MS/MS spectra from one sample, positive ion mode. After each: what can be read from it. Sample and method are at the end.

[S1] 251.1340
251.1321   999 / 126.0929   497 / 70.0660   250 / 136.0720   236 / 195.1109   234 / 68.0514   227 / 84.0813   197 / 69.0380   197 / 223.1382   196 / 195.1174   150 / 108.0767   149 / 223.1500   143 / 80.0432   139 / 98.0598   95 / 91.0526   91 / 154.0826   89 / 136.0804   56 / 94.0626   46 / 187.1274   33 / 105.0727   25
Low-mass fragments fit 84.0813 C5H10N+, 70.0660 C4H8N+. Formula: undetermined. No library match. It comes off at 5.6 min.

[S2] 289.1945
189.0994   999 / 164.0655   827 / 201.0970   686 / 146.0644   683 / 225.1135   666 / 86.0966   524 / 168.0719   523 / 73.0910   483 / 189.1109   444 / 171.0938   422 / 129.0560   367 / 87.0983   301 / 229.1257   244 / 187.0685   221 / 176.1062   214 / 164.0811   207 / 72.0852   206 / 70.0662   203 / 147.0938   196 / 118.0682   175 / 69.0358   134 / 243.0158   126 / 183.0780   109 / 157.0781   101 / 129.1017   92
Low-mass fragments fit 86.0966 C5H12N+, 70.0662 C4H8N+. Formula: undetermined. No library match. It comes off at 5.6 min.

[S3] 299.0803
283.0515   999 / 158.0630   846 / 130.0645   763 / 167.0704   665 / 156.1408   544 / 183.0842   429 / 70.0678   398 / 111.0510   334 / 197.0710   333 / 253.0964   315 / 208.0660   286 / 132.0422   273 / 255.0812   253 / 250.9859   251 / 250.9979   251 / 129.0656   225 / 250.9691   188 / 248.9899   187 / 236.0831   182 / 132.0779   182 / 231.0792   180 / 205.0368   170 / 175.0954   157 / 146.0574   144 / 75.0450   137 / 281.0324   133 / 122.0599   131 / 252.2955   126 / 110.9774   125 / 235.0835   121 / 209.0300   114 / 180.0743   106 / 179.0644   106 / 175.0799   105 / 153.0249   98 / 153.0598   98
Losses from the precursor: C2H8NO4P to 158.0630. Low-mass fragments fit 129.0656 C5H9N2O2+, 75.0450 C3H7O2+. Tentative formulas, best first: C11H15N4O4S+ 0.12. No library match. It comes off at 5.6 min.

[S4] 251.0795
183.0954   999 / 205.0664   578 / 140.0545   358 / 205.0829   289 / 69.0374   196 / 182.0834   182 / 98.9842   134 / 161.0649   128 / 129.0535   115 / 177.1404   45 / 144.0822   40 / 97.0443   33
Ion formula C13H12N2NaO2+; adduct and structure open. This ion alone may not settle the call. Much of the strong signal is not assigned to this ion. It comes off at 5.9 min.

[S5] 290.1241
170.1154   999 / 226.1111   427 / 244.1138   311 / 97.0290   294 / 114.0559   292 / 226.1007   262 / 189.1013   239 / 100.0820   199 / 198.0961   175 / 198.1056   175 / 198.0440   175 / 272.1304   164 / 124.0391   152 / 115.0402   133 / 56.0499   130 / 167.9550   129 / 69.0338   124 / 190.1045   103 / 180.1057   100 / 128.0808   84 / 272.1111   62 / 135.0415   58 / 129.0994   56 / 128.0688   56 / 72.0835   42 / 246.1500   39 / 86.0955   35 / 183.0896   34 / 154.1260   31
Low-mass fragments fit 114.0559 C5H8NO2+, 97.0290 C5H5O2+, 56.0499 C3H6N+. Formula: undetermined. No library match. It comes off at 5.7 min.

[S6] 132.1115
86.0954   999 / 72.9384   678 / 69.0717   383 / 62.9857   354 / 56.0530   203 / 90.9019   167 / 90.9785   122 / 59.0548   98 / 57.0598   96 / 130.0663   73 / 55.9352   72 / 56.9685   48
Low-mass fragments fit 86.0954 C5H12N+. Formula: undetermined. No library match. It comes off at 5.9 min.

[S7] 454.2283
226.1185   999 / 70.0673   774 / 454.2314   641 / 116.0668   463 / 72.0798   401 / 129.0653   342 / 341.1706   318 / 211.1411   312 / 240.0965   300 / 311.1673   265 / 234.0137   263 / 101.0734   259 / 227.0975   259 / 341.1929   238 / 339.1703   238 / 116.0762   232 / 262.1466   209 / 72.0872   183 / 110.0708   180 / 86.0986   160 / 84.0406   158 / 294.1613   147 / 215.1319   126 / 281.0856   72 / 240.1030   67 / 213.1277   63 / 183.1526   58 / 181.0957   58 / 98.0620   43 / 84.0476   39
Tentative composition C20H32N5O7+. (p = 0.54). It comes off at 5.7 min.
Peaks:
454.2314 precursor
341.1706 C16H25N2O6+
294.1613 C18H20N3O+
262.1466 C18H18N2+•
240.1030 C15H14NO2+
240.0965 C10H14N3O4+
227.0975 C5H15N4O6+
226.1185 C10H16N3O3+
215.1319 C14H17NO+•
213.1277 C15H17O+
211.1411 C6H19N4O4+
129.0653 C5H9N2O2+
110.0708 C5H8N3+
72.0798 C4H10N+

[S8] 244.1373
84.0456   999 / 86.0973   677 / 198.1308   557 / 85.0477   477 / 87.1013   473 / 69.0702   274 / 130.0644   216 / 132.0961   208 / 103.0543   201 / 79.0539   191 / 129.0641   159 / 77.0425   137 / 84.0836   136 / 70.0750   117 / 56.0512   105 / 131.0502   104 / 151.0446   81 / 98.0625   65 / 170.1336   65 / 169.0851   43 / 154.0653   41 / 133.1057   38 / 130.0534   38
Tentative composition C11H19N2O4+. What was isolated is the M+1 isotope of that ion. (p = 0.85). It comes off at 5.9 min.

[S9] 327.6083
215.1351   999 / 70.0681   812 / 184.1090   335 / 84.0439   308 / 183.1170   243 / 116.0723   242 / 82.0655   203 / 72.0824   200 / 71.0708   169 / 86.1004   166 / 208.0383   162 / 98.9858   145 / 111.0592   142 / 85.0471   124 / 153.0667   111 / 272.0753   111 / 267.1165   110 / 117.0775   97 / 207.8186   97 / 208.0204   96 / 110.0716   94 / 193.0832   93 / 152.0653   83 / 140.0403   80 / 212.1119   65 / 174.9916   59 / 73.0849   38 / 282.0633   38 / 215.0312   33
Low-mass fragments fit 84.0439 C4H6NO+, 82.0655 C5H8N+. Formula: undetermined. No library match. It comes off at 5.9 min.

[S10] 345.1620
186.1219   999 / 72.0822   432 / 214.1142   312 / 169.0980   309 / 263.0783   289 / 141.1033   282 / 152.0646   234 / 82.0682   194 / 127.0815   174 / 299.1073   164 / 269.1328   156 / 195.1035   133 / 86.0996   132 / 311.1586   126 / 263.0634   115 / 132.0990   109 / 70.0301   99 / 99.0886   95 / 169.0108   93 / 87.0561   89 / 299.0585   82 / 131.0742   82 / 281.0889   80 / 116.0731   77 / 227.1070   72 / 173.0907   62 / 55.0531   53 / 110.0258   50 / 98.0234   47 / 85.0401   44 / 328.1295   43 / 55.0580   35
Low-mass fragments fit 141.1033 C7H13N2O+, 87.0561 C3H7N2O+, 55.0531 C4H7+. Formula: undetermined. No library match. It comes off at 5.8 min.

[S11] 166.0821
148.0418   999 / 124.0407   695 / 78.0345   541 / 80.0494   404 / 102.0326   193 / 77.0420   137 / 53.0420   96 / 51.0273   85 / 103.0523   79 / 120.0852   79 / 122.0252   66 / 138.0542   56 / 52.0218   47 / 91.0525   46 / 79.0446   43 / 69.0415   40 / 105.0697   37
Formula: undetermined. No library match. It comes off at 5.6 min.

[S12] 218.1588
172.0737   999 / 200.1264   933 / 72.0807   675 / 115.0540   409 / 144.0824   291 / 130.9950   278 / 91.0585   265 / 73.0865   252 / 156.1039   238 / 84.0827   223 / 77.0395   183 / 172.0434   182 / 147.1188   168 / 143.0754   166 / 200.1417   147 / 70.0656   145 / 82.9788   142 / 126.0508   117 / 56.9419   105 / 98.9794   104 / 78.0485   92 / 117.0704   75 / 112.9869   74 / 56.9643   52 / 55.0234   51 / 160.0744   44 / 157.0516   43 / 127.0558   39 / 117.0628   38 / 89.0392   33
Low-mass fragments fit 72.0807 C4H10N+, 70.0656 C4H8N+. Formula: undetermined. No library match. It comes off at 5.6 min.

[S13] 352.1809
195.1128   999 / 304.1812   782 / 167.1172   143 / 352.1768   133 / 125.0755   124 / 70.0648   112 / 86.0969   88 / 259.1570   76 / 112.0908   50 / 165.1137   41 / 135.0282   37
Low-mass fragments fit 86.0969 C5H12N+, 70.0648 C4H8N+. Formula: undetermined. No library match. It comes off at 5.8 min.

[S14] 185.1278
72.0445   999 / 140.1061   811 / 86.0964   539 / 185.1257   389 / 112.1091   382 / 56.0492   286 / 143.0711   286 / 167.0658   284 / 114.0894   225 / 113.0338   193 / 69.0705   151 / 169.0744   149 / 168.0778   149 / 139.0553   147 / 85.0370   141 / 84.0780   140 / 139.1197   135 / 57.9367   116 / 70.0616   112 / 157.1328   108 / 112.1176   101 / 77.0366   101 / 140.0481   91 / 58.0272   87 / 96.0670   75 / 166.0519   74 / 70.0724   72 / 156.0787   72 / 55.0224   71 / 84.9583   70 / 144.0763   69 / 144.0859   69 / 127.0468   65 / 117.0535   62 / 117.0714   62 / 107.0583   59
Likely formula C9H16N2O2 ([M+H]+, ion C9H17N2O2+). (p = 0.83). It comes off at 5.6 min.
Ranked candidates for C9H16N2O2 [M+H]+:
0.19 3-methyl-6-(2-methylpropyl)piperazine-2,5-dione, CC(C)CC1NC(=O)C(C)NC1=O
0.10 3-[(2S)-Butan-2-yl]-6-methylpiperazine-2,5-dione, CCC(C)C1NC(=O)C(C)NC1=O
0.71 not listed
Peaks:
157.1328 C8H17N2O+ (loss of CO)
140.1061 C8H14NO+ (loss of CH3NO)
113.0338 C4H5N2O2+ (loss of C5H12)
86.0964 C5H12N+ (loss of C4H5NO2)
72.0445 C3H6NO+
69.0705 C5H9+
56.0492 C3H6N+

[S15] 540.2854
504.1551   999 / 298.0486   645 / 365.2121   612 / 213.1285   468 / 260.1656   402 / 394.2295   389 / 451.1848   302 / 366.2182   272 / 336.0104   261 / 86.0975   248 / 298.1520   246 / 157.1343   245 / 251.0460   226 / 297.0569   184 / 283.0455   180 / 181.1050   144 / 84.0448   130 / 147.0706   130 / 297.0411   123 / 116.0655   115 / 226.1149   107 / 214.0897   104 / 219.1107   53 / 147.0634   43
Losses from the precursor: C6H10O4 to 394.2295. Low-mass fragments fit 157.1343 C8H17N2O+, 86.0975 C5H12N+, 84.0448 C4H6NO+. Formula: undetermined. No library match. It comes off at 5.8 min.

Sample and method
Source given for the study: vinegar
MS platform: Agilent 5977B,  TripleTOF5600
Material: commercial vinegar
Dataset: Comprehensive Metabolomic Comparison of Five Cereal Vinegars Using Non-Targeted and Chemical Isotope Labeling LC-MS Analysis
Keywords: GC-MS, LC-MS
